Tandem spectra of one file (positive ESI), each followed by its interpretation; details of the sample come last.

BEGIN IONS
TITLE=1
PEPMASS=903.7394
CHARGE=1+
55.053 4 C4H7+
67.052 1
102.048 1
147.114 2
331.171 2
335.138 1
599.500 4 C39H67O4+
601.516 10 C39H69O4+
603.538 4
621.481 7
621.879 1
622.484 2
623.500 18 C41H67O4+
898.047 2
898.306 1
899.383 1
901.436 1
903.739 100 precursor
END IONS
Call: Tentative composition C59H99O6+. RT 1077 s.

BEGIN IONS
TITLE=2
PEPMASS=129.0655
42.033 83 C2H4N+
43.017 55
46.028 3
59.060 100 C2H7N2+
60.044 48 C2H6NO+
END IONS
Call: Composition C5H9N2O2+; not identified further. This scan alone may not settle the call. RT 1081 s.

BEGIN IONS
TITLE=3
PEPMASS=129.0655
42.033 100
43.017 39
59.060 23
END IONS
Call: Tentative composition C5H9N2O2+. RT 1081 s.

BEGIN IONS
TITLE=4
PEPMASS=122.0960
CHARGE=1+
41.040 1
79.053 1
106.065 10 C7H8N+
107.072 17 C7H9N+•
120.073 17
120.113 2
122.097 100 precursor
END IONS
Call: Tentative composition C8H12N+. This scan alone may not settle the call. RT 1083 s.
Ranked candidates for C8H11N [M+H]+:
  5-Ethyl-2-methylpyridine, CCc1ccc(C)nc1 36%
  something else 64%

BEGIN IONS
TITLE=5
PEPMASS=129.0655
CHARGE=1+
42.033 62 C2H4N+
43.017 23 C2H3O+
44.047 13
47.030 2
59.060 86 C2H7N2+
60.044 100 C2H6NO+
60.065 4
83.059 38
END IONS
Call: Composition C5H9N2O2+; not identified further. This scan alone may not settle the call. RT 1084 s.

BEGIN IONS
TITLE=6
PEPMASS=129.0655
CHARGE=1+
41.038 6 C3H5+
42.033 100 C2H4N+
42.067 3
43.017 83 C2H3O+
59.060 20 C2H7N2+
87.098 4
END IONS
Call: Tentative composition C5H9N2O2+. RT 1084 s.
Ranked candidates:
  CC(=O)NCC(N)C(=O)O as [M+H-H2O]+ 9%
  N-(2-oxoazetidin-3-yl)acetamide, CC(=O)NC1CNC1=O as [M+H]+ 4%
  something else 87%

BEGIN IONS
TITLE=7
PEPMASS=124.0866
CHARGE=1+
42.034 100 C2H4N+
42.067 5
82.065 10 C5H8N+
83.059 18 C4H7N2+
96.076 19
122.094 7
124.087 68 precursor
END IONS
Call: Ion C6H10N3+, likely [M+H]+ of C6H9N3; structure open. This scan alone may not settle the call. RT 1084 s.
Ranked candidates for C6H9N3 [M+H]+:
  3,3'-Iminobispropanenitrile, N#CCCNCCC#N 43%
  2,5-dimethylpyrimidin-4-amine, Cc1ncc(C)c(N)n1 24%
  something else 33%

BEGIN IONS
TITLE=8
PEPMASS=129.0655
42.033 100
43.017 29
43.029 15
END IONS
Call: Composition C5H9N2O2+; not identified further. This scan alone may not settle the call. RT 1086 s.

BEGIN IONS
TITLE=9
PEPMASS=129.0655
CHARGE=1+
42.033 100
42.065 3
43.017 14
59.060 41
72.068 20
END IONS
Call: Tentative composition C5H9N2O2+. RT 1088 s.

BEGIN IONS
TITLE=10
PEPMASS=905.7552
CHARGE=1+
83.086 6 C6H11+
91.052 4
121.100 7
265.252 4 C18H33O+
266.180 2
303.229 7 C18H32NaO2+
599.500 3
601.516 12
603.534 6 C39H71O4+
604.534 3
621.487 6 C39H66NaO4+
623.498 25 C39H68NaO4+
623.799 2
624.500 3
625.245 2
625.513 11 C39H70NaO4+
901.926 2
905.758 100 precursor
END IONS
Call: Tentative composition C57H102NaO6+. RT 1089 s.

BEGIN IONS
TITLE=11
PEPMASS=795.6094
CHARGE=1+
43.054 9 C3H7+
121.099 9
155.108 7
163.149 2
195.100 17 C9H16NaO3+
195.885 2
305.246 13 C18H34NaO2+
491.368 7 C28H52NaO5+
513.230 3
513.348 3
513.621 2
515.369 16 C30H52NaO5+
517.082 2
601.519 26 C39H69O4+
623.502 14
727.555 3
793.621 2
795.613 100 precursor
END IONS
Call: Tentative composition C48H84NaO7+. RT 1089 s.

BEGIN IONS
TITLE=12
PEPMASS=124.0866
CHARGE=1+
42.033 100 C2H4N+
42.055 4
51.020 18
77.039 45
END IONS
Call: Ion C6H10N3+, likely [M+H]+ of C6H9N3; structure open. RT 1090 s.
Ranked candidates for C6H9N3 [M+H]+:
  2-amino-4,6-dimethylpyrimidine, Cc1cc(C)nc(N)n1 28%
  3a,6,7,7a-tetrahydro-1H-imidazo[4,5-b]pyridine, C1=NC2N=CNC2CC1 3%
  something else 69%

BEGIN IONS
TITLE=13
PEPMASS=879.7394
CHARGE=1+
95.082 9
109.099 8
129.987 1
575.499 2 C35H68NaO4+
576.493 2
577.512 5
598.265 2
599.499 6 C37H68NaO4+
599.534 2 C38H72NaO3+
600.532 3
601.525 4
603.533 5
622.130 1
623.500 12 C39H68NaO4+
815.839 3
876.178 1
876.340 2
879.742 100 precursor
END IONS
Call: Ion C55H100NaO6+, likely [M+Na]+ of C55H100O6; structure open. Class: Glycerolipids. RT 1091 s.

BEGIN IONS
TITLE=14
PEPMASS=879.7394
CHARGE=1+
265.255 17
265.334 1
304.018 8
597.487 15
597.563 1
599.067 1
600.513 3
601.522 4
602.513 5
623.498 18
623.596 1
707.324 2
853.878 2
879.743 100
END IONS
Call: Tentative composition C55H100NaO6+. RT 1093 s.

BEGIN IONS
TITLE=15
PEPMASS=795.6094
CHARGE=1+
129.986 3
163.147 8 C12H19+
191.180 3
195.099 20 C9H16NaO3+
493.408 2 C27H57O7+
497.408 8
497.561 3
511.206 1
513.354 7
515.373 21 C32H51O5+
516.250 3
516.375 8
601.519 13 C39H69O4+
601.580 1
623.506 10
791.173 3
793.600 2
795.612 100 precursor
END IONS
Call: Tentative composition C48H84NaO7+. RT 1095 s.

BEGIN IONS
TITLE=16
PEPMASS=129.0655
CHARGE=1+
42.033 100 C2H4N+
43.017 73 C2H3O+
59.060 25 C2H7N2+
60.045 27 C2H6NO+
101.080 4
END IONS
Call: Tentative composition C5H9N2O2+. RT 1096 s.
Ranked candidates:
  CC(=O)NCC(N)C(=O)O as [M+H-H2O]+ 9%
  N-(2-oxoazetidin-3-yl)acetamide, CC(=O)NC1CNC1=O as [M+H]+ 4%
  something else 87%

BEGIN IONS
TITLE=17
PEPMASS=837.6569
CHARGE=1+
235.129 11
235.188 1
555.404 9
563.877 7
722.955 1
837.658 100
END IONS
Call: Tentative composition C51H90NaO7+. RT 1096 s.

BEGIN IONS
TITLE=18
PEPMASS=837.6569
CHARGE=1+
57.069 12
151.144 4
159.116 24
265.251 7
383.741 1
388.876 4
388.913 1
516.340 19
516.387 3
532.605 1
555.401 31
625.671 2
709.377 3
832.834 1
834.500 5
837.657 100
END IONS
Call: Low-mass fragments fit 159.116 C12H15+, 57.069 C4H9+. RT 1097 s.

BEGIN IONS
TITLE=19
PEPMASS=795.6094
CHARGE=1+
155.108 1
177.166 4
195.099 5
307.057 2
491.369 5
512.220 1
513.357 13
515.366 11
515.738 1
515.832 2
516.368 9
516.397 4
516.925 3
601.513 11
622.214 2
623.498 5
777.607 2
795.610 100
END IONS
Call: Tentative composition C48H84NaO7+. This scan alone may not settle the call. RT 1098 s.

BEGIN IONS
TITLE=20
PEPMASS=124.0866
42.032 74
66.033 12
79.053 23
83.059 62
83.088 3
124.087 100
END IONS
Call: Composition C6H10N3+; not identified further. This scan alone may not settle the call. RT 1099 s.

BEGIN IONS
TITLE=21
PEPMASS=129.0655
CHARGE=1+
42.033 100 C2H4N+
42.067 2
43.017 23
46.027 12
59.060 56 C2H7N2+
60.043 48 C2H6NO+
60.073 2
83.058 8
END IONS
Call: Composition C5H9N2O2+; not identified further. This scan alone may not settle the call. RT 1099 s.

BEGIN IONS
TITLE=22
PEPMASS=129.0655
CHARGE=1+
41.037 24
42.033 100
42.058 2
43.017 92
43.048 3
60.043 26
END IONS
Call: Composition C5H9N2O2+; not identified further. This scan alone may not settle the call. RT 1099 s.

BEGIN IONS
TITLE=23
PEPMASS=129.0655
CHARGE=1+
42.033 100 C2H4N+
42.067 3
43.017 29 C2H3O+
59.060 54 C2H7N2+
60.044 13 C2H6NO+
END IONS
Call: Tentative composition C5H9N2O2+. RT 1100 s.
Ranked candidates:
  CC(=O)NCC(N)C(=O)O as [M+H-H2O]+ 9%
  N-(2-oxoazetidin-3-yl)acetamide, CC(=O)NC1CNC1=O as [M+H]+ 4%
  something else 87%

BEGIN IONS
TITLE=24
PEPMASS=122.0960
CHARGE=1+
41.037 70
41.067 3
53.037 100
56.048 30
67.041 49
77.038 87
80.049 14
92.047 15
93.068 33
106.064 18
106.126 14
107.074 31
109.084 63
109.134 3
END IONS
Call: Composition C8H12N+; not identified further. RT 1100 s.

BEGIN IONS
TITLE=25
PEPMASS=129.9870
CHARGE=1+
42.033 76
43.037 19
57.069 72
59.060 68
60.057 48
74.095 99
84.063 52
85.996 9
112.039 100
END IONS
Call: No annotation. RT 1101 s.

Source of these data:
Organism: Aspergillus section Flavi
Acquired on: Agilent Quadrupole Time-of-Flight LC/MS
Preparation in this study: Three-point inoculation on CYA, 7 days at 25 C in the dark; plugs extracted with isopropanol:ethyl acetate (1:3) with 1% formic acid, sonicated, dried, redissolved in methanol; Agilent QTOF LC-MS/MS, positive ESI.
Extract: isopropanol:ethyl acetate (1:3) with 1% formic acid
Time: 7 days
Medium: Czapek yeast agar (CYA)
Material: agar culture plugs
Title: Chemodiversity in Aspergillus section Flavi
